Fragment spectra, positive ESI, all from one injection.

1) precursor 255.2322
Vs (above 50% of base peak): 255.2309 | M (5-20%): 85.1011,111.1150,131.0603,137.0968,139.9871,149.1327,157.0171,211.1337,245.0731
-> Ion formula probably C16H31O2+. Elutes at 9.8 min.

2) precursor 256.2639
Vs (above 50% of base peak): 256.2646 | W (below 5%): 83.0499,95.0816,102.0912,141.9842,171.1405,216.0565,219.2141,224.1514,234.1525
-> Ion formula probably C16H34NO+. Elutes at 9.8 min.

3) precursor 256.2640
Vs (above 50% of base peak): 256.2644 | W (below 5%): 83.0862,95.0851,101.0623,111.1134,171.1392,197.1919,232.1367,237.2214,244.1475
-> Ion formula probably C16H34NO+. Elutes at 9.8 min.

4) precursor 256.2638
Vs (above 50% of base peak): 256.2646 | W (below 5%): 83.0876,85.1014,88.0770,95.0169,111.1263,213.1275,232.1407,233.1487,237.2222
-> Ion formula probably C16H34NO+. Elutes at 9.9 min.

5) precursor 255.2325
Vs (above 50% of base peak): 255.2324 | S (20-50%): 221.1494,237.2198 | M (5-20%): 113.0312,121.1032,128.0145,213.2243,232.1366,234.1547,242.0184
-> Ion formula probably C16H31O2+. Much of the strong signal is not assigned to this ion. Elutes at 9.9 min.

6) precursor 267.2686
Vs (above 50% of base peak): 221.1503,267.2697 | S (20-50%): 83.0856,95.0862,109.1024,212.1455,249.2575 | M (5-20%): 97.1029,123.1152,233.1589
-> Ion formula probably C18H35O+. This spectrum alone may not be enough to confirm it. Much of the strong signal is not assigned to this ion. Elutes at 9.9 min.

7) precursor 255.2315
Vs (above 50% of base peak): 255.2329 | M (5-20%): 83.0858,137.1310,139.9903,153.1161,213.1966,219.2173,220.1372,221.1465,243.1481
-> Ion formula probably C16H31O2+. Elutes at 10.0 min.

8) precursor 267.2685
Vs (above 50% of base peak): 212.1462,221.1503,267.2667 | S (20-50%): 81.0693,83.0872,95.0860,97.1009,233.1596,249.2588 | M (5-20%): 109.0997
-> Ion formula probably C18H35O+. This spectrum alone may not be enough to confirm it. Elutes at 10.0 min.

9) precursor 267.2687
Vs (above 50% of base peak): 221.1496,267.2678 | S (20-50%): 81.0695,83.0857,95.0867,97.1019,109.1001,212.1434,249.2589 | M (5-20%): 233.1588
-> Composition C18H35O+; not identified further. Elutes at 10.0 min.
Peak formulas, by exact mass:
267.2678 C18H35O+ (precursor)
249.2589 C18H33+
109.1001 C8H13+
97.1019 C7H13+
95.0867 C7H11+
83.0857 C6H11+
81.0695 C6H9+

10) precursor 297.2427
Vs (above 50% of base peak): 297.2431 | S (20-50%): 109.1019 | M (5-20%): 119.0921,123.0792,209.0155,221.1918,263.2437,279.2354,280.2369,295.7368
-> Ion formula probably C18H33O3+. This scan alone may not settle the call. Elutes at 10.0 min.

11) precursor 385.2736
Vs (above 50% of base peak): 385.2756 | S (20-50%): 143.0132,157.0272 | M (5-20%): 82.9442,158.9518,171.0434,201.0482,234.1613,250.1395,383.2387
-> Ion formula probably C25H37O3+. Elutes at 10.0 min.

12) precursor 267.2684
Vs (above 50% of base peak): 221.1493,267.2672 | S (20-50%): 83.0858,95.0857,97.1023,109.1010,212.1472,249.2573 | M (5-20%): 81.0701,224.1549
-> Composition C18H35O+; not identified further. Elutes at 10.0 min.
Peak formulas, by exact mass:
267.2672 C18H35O+ (precursor)
249.2573 C18H33+
109.1010 C8H13+
97.1023 C7H13+
95.0857 C7H11+
83.0858 C6H11+
81.0701 C6H9+

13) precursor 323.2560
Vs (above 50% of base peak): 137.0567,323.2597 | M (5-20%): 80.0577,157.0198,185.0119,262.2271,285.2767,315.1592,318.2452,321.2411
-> Not annotated. Elutes at 10.0 min.

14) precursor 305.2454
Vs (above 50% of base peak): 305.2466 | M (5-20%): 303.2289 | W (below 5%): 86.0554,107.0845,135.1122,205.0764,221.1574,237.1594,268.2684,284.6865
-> Composition C20H33O2+; not identified further. This scan alone may not settle the call. Elutes at 10.1 min.

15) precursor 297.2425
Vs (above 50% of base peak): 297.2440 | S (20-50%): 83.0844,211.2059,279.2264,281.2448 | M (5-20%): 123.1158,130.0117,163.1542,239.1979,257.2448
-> Ion formula probably C18H33O3+. Elutes at 10.1 min.

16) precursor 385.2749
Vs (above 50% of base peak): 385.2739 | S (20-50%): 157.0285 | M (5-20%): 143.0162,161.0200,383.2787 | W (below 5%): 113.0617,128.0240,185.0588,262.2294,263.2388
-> Unassigned. Elutes at 10.2 min.

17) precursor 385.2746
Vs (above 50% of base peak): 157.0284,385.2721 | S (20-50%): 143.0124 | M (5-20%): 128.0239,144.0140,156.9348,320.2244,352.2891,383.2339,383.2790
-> No annotation. Elutes at 10.2 min.

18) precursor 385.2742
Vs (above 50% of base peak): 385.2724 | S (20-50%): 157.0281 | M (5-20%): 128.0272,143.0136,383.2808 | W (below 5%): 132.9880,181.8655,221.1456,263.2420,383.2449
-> Ion formula probably C25H37O3+. Elutes at 10.2 min.

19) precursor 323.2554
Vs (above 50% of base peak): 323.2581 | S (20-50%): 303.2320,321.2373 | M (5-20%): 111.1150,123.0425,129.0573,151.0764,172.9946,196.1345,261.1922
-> No confident match or formula. Elutes at 10.3 min.

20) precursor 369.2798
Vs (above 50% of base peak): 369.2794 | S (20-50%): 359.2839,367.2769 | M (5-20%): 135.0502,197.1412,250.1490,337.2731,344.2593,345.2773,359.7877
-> Unknown. Elutes at 10.4 min.

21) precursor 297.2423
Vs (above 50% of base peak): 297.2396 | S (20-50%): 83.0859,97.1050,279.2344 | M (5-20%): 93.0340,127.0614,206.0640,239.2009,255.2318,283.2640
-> Precursor loses C2H2O to 255.2318. Fragments with one fitting formula: 83.0859 C6H11+. Elutes at 10.4 min.

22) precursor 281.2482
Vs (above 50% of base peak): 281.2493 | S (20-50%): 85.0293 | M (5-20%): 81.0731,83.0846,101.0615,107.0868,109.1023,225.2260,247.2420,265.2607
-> Composition C18H33O2+; not identified further. Elutes at 10.6 min.

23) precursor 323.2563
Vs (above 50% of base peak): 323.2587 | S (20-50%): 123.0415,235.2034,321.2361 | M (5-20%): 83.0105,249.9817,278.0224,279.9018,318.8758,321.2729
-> Not annotated. Elutes at 10.6 min.

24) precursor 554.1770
Vs (above 50% of base peak): 223.0625,225.0423,299.0609,355.0681,371.0995,372.1067 | S (20-50%): 285.0094,300.0619,373.0993 | M (5-20%): 224.0669
-> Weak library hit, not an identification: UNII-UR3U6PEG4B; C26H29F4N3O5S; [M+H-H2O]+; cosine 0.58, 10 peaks. Elutes at 10.7 min.

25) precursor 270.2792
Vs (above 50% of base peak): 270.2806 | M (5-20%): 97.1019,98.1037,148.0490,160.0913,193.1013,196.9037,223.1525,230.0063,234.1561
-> Ion formula probably C17H36NO+. Elutes at 10.7 min.

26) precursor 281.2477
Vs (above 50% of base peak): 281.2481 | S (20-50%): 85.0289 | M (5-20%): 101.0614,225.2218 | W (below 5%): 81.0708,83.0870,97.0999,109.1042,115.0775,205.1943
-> Composition C18H33O2+; not identified further. This scan alone may not settle the call. Elutes at 10.8 min.
Peak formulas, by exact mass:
281.2481 C18H33O2+ (precursor)
225.2218 C15H29O+
205.1943 C15H25+
85.0289 C4H5O2+
81.0708 C6H9+

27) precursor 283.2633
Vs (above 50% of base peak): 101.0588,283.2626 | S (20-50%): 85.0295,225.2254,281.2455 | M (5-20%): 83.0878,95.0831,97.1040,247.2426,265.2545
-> Composition C18H35O2+; not identified further. Elutes at 10.8 min.

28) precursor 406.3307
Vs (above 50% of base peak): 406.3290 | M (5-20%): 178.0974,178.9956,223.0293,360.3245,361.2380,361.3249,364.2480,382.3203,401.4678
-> Ion formula probably C25H44NO3+. This scan alone may not settle the call. Elutes at 10.8 min.

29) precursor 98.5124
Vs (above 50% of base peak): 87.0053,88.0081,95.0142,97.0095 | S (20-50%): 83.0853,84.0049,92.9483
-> Not annotated. Elutes at 10.9 min.

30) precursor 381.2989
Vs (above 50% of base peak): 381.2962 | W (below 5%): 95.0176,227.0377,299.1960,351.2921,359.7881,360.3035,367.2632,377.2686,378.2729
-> Composition C21H42NaO4+; not identified further. Another ion of the same compound would help confirm this. Elutes at 10.9 min.

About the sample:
Mass spectrometer: maXis
Study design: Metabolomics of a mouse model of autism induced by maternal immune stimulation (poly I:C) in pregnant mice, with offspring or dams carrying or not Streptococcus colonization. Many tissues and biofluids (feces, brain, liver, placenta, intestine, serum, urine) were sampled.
Run details: run type: blank
Data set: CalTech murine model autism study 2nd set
